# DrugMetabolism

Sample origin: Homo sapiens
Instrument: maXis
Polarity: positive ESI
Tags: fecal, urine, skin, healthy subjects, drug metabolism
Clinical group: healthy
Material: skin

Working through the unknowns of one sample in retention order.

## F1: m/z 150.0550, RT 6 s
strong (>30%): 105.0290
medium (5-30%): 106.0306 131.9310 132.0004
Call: Ion formula probably C8H8NO2+. A better scan would help confirm this.

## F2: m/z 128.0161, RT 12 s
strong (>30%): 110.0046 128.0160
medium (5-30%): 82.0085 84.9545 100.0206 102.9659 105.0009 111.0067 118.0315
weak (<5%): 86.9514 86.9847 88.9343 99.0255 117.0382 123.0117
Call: Tentatively Pyrithione, On1ccccc1=S (C5H5NOS, [M+H]+). Likely class: Pyridines and derivatives. Estimated probability 0.66.
Peak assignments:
- 100.0206 C4H6NS+
- 110.0046 C5H4NS+
- 128.0160 C5H6NOS+ (precursor)
Chance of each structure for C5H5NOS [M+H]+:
- Pyrithione, On1ccccc1=S (0.66)
- something else (0.34)

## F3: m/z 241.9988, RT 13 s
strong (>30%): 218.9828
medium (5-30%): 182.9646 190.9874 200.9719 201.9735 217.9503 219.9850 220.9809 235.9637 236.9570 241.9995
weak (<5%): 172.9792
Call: Likely inorganic or metal-containing ion. Estimated probability 0.80.

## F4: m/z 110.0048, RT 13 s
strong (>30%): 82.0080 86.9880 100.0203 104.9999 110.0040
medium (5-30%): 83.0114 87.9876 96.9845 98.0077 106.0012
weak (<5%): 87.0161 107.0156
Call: Ion formula probably C5H4NS+. This ion alone may not settle the call. Much of the strong signal is not assigned to this ion.

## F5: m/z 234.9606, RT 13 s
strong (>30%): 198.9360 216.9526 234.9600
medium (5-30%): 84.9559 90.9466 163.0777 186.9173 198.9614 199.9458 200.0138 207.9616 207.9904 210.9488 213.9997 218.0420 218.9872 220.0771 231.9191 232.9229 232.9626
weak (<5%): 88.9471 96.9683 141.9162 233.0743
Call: Ion formula probably C7H8BrO4+. A better scan would help confirm this.

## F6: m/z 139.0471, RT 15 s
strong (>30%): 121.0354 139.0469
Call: Ion formula C4H8N2NaO2+; adduct and structure open. A better scan would help confirm this. Estimated probability 0.97.
Peak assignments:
- 121.0354 C4H6N2NaO+
- 139.0469 C4H8N2NaO2+ (precursor)

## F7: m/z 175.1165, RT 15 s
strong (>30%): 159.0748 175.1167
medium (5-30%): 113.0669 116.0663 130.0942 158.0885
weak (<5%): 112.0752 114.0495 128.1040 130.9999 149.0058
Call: Ion formula C6H15N4O2+; adduct and structure open.

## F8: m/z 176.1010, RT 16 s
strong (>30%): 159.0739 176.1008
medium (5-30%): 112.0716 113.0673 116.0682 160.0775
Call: Ion formula probably C6H14N3O3+. A better scan would help confirm this.

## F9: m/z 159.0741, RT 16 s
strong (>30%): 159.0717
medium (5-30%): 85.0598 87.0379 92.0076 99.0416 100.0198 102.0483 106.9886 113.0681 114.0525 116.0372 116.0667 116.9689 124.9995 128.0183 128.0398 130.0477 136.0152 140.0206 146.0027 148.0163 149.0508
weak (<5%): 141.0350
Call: Neutral losses: CH3NO to 114.0525, CH2O2 to 113.0681.

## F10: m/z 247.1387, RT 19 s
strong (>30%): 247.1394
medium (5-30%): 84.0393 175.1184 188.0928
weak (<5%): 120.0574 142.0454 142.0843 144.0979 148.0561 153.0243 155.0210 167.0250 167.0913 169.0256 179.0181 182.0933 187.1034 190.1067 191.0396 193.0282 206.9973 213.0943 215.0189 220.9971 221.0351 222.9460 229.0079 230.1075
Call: Ion formula probably C9H19N4O4+. A better scan would help confirm this.

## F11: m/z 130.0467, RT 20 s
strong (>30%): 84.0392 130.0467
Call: Ion formula C3H9NNaO3+; adduct and structure open. A better scan would help confirm this.

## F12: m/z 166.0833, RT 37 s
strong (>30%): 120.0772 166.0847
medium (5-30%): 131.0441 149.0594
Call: Neutral losses: CH2O2 to 120.0772. Tentative formulas, best first: C4H12N3O4+ 0.62. The first would be C4H11N3O4 as [M+H]+. If C4H12N3O4+: peaks explained: 131.0441 C4H7N2O3+, 120.0772 C3H10N3O2+.

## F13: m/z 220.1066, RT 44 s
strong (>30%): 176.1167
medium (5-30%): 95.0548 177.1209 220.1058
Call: Neutral losses: CO2 to 176.1167. Tentative formulas, best first: C11H14N3O2+ 0.14.

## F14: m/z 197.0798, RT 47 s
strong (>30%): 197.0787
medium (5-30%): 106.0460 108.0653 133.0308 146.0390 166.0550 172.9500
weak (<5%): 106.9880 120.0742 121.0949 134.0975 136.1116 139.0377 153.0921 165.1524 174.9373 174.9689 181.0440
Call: Ion formula probably C10H13O4+. Possibly formed in the source.

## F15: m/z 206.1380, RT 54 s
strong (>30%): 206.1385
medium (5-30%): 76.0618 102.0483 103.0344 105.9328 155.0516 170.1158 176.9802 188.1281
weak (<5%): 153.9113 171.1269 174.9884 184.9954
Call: Ion formula probably C9H20NO4+.

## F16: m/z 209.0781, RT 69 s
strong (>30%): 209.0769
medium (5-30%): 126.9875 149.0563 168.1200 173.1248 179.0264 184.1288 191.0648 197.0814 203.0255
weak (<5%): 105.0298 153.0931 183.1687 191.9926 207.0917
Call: Ion formula probably C9H14NaO4+. A better scan would help confirm this.

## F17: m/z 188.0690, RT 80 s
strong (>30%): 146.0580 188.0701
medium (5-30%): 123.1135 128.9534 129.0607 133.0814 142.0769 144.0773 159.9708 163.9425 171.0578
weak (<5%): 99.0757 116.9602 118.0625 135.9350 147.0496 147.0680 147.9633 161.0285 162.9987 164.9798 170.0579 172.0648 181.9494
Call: Ion formula C11H10NO2+; adduct and structure open. A better scan would help confirm this.

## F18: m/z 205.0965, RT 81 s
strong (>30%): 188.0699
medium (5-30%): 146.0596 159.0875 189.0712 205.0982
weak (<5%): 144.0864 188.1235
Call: Likely Tryptophan, NC(Cc1c[nH]c2ccccc12)C(=O)O (C11H12N2O2, [M+H]+). Likely class: Indoles and derivatives. A better scan would help confirm this. Estimated probability 0.72.
Peak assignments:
- 146.0596 C9H8NO+
- 188.0699 C11H10NO2+
- 205.0982 C11H13N2O2+ (precursor)
Chance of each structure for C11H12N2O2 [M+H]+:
- Tryptophan, NC(Cc1c[nH]c2ccccc12)C(=O)O (0.72)
- something else (0.28)

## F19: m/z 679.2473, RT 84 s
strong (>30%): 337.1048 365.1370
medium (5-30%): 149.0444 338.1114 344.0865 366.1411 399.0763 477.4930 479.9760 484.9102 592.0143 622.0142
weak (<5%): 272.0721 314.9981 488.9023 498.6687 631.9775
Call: Ion formula probably C35H35N8O5S+. A better scan would help confirm this. Estimated probability 0.68.
Chance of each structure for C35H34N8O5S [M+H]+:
- [C-]#[N+]C(=Cc1cc2c(s1)-c1ccc(N(C)CCOC(=O)NCc3ccc(COc4nc(N)nc5nc[nH]c45)cc3)cc1C2(C)C)C(=O)OC (0.10)
- COC(=O)C(C#N)=Cc1cc2c(s1)-c1ccc(N(C)CCOC(=O)NCc3ccc(COc4nc(N)nc5nc[nH]c45)cc3)cc1C2(C)C (0.04)
- something else (0.86)
